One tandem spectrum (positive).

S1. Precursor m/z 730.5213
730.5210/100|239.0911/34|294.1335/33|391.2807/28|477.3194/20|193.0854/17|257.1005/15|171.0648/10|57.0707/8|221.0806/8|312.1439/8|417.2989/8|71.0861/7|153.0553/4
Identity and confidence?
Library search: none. Formula: undetermined. By mass alone: 153.0553 C8H9O3+, 71.0861 C5H11+, 57.0707 C4H9+. Retention 10.1 min.

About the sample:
Instrument: Q Exactive Plus
This injection: method: C18 reverse phase, positive mode, Q Exactive Plus; extract: methanol/dichloromethane/ethyl acetate/acetonitrile 1:1:1:1; setting: city: McLoud; state: OK; material: backyard soil
Study: Universtiy of Oklahoma USA soils 2019
